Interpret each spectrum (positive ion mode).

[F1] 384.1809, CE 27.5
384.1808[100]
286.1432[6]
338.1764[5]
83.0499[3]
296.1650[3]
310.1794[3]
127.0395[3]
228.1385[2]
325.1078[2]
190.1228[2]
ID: Ion C22H26NO5+, likely [M+H]+ of C22H25NO5; structure open.
Annotated peaks: m/z 384.1808 precursor | m/z 338.1764 C21H24NO3+ (CH2O2 lost) | m/z 325.1078 C19H17O5+ (C3H9N lost) | m/z 310.1794 C20H24NO2+ (C2H2O3 lost) | m/z 296.1650 C19H22NO2+ (C3H4O3 lost) | m/z 286.1432 C17H20NO3+ (C5H6O2 lost) | m/z 228.1385 C15H18NO+ | m/z 190.1228 C12H16NO+ | m/z 127.0395 C6H7O3+ | m/z 83.0499 C5H7O+

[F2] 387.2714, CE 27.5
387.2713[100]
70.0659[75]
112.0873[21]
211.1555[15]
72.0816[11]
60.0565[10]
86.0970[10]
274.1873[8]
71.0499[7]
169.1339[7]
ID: Ion C17H35N6O4+, likely [M+H]+ of C17H34N6O4; structure open. Likely class: Polypeptides.
Annotated peaks: m/z 387.2713 precursor | m/z 274.1873 C11H24N5O3+ | m/z 211.1555 C10H19N4O+ | m/z 169.1339 C9H17N2O+ | m/z 112.0873 C5H10N3+ | m/z 86.0970 C5H12N+ | m/z 72.0816 C4H10N+ | m/z 71.0499 C4H7O+ | m/z 70.0659 C4H8N+
Chance of each structure for C17H34N6O4 [M+H]+: Arg-Val-Ile, CCC(C)C(NC(=O)C(NC(=O)C(N)CCCN=C(N)N)C(C)C)C(=O)O (0.17) | Arg-Val-Leu, CC(C)CC(NC(=O)C(NC(=O)C(N)CCCN=C(N)N)C(C)C)C(=O)O (0.09) | something else (0.74)

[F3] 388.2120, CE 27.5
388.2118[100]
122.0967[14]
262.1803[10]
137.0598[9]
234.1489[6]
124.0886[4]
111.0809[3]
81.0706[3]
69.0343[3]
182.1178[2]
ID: Ion C22H30NO5+, likely [M+H]+ of C22H29NO5; structure open.
Annotated peaks: m/z 388.2118 precursor | m/z 262.1803 C16H24NO2+ | m/z 234.1489 C14H20NO2+ | m/z 182.1178 C10H16NO2+ | m/z 137.0598 C8H9O2+ | m/z 122.0967 C8H12N+ | m/z 111.0809 C7H11O+ | m/z 81.0706 C6H9+ | m/z 69.0343 C4H5O+

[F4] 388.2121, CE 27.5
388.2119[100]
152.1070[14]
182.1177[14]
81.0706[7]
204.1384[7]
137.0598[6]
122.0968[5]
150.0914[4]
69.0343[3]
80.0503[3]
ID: Ion C22H30NO5+, likely [M+H]+ of C22H29NO5; structure open.
Annotated peaks: m/z 388.2119 precursor | m/z 204.1384 C13H18NO+ | m/z 182.1177 C10H16NO2+ | m/z 152.1070 C9H14NO+ | m/z 150.0914 C9H12NO+ | m/z 137.0598 C8H9O2+ | m/z 122.0968 C8H12N+ | m/z 81.0706 C6H9+ | m/z 80.0503 C5H6N+ | m/z 69.0343 C4H5O+

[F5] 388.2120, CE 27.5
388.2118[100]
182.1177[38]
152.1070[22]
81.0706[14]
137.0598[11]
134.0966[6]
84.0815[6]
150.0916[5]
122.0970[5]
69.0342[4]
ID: Ion C22H30NO5+, likely [M+H]+ of C22H29NO5; structure open.
Annotated peaks: m/z 388.2118 precursor | m/z 182.1177 C10H16NO2+ | m/z 152.1070 C9H14NO+ | m/z 150.0916 C9H12NO+ | m/z 137.0598 C8H9O2+ | m/z 134.0966 C9H12N+ | m/z 122.0970 C8H12N+ | m/z 84.0815 C5H10N+ | m/z 81.0706 C6H9+ | m/z 69.0342 C4H5O+

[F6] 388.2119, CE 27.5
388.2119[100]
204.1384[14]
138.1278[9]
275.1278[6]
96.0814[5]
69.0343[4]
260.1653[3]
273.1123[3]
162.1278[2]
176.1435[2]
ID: [M+H]+ of C22H29NO5; a weak lead is Stemofoline, CCCCC12C3CC4C5C(C)C(=C6OC(=O)C(C)=C6OC)OC5(O3)C1CCN42 or something close to it.
Annotated peaks: m/z 388.2119 precursor | m/z 275.1278 C16H19O4+ | m/z 273.1123 C16H17O4+ | m/z 260.1653 C16H22NO2+ | m/z 204.1384 C13H18NO+ | m/z 176.1435 C12H18N+ | m/z 162.1278 C11H16N+ | m/z 138.1278 C9H16N+ | m/z 96.0814 C6H10N+ | m/z 69.0343 C4H5O+
Chance of each structure for C22H29NO5 [M+H]+: Stemofoline, CCCCC12C3CC4C5C(C)C(=C6OC(=O)C(C)=C6OC)OC5(O3)C1CCN42 (0.33) | something else (0.67)

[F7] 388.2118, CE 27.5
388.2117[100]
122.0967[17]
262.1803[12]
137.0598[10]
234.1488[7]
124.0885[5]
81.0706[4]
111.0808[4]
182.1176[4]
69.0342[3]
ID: Ion C22H30NO5+, likely [M+H]+ of C22H29NO5; structure open.
Annotated peaks: m/z 388.2117 precursor | m/z 262.1803 C16H24NO2+ | m/z 234.1488 C14H20NO2+ | m/z 182.1176 C10H16NO2+ | m/z 137.0598 C8H9O2+ | m/z 122.0967 C8H12N+ | m/z 111.0808 C7H11O+ | m/z 81.0706 C6H9+ | m/z 69.0342 C4H5O+

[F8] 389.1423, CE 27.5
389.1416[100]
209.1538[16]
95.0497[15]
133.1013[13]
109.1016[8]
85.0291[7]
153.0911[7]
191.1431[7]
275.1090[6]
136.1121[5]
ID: Small ions: 136.1121 C9H14N+, 133.1013 C10H13+, 109.1016 C8H13+, 95.0497 C6H7O+. No formula scored well. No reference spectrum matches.

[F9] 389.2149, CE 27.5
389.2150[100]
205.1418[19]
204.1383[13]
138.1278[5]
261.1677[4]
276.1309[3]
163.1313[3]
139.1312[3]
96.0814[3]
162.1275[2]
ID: Small ions: 162.1275 C11H16N+, 138.1278 C9H16N+, 96.0814 C6H10N+. No formula scored well. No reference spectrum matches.

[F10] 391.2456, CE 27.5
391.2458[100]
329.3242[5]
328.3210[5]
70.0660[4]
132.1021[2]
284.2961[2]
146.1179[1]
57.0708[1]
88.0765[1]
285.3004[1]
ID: Small ions: 146.1179 C7H16NO2+, 132.1021 C6H14NO2+. No formula scored well. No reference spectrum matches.

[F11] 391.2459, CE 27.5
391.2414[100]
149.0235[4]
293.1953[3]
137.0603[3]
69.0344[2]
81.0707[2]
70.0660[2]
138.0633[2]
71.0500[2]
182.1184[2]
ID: Small ions: 137.0603 C8H9O2+. No formula scored well. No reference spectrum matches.

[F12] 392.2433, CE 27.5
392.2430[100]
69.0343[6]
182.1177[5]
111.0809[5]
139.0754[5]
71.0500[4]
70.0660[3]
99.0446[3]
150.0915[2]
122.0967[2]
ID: Ion C22H34NO5+, likely [M+H]+ of C22H33NO5; structure open.
Annotated peaks: m/z 392.2430 precursor | m/z 182.1177 C10H16NO2+ | m/z 150.0915 C9H12NO+ | m/z 139.0754 C8H11O2+ | m/z 122.0967 C8H12N+ | m/z 111.0809 C7H11O+ | m/z 99.0446 C5H7O2+ | m/z 71.0500 C4H7O+ | m/z 70.0660 C4H8N+ | m/z 69.0343 C4H5O+
Chance of each structure for C22H33NO5 [M+H]+: CCC1C2C(CCCN3C(C4CC(C)C(=O)O4)CCC23)OC12CC(C)C(=O)O2 (0.12) | CCC1C2OC(=O)C(C)C2OC2CCCN3C(C4CC(C)C(=O)O4)CCC3C21 (0.03) | something else (0.85)

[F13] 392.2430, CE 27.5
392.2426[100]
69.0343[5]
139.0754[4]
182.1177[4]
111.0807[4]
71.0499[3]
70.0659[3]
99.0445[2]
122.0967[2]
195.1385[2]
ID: Ion C22H34NO5+, likely [M+H]+ of C22H33NO5; structure open. Likely class: Stemona alkaloids.
Annotated peaks: m/z 392.2426 precursor | m/z 195.1385 C12H19O2+ | m/z 182.1177 C10H16NO2+ | m/z 139.0754 C8H11O2+ | m/z 122.0967 C8H12N+ | m/z 111.0807 C7H11O+ | m/z 99.0445 C5H7O2+ | m/z 71.0499 C4H7O+ | m/z 70.0659 C4H8N+ | m/z 69.0343 C4H5O+
Chance of each structure for C22H33NO5 [M+H]+: CCC1C2C(CCCN3C(C4CC(C)C(=O)O4)CCC23)OC12CC(C)C(=O)O2 (0.12) | CCC1C2OC(=O)C(C)C2OC2CCCN3C(C4CC(C)C(=O)O4)CCC3C21 (0.03) | something else (0.85)

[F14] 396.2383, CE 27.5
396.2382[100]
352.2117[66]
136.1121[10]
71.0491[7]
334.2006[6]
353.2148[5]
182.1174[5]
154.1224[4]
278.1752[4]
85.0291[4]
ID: Ion formula probably C21H34NO6+.
Annotated peaks: m/z 396.2382 precursor | m/z 352.2117 C19H30NO5+ (C2H4O lost) | m/z 334.2006 C19H28NO4+ (C2H6O2 lost) | m/z 278.1752 C16H24NO3+ | m/z 182.1174 C10H16NO2+ | m/z 154.1224 C9H16NO+ | m/z 136.1121 C9H14N+ | m/z 85.0291 C4H5O2+ | m/z 71.0491 C4H7O+

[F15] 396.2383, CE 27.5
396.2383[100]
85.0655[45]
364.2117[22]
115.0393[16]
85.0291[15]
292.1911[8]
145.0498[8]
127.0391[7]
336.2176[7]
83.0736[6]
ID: Ion C21H34NO6+, likely [M+H]+ of C21H33NO6; structure open.
Annotated peaks: m/z 396.2383 precursor | m/z 364.2117 C20H30NO5+ (CH4O lost) | m/z 336.2176 C19H30NO4+ (C2H4O2 lost) | m/z 292.1911 C17H26NO3+ | m/z 145.0498 C6H9O4+ | m/z 127.0391 C6H7O3+ | m/z 115.0393 C5H7O3+ | m/z 85.0655 C5H9O+ | m/z 85.0291 C4H5O2+

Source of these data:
Study organism: Stemona japonica
Instrument: Q Exactive
Data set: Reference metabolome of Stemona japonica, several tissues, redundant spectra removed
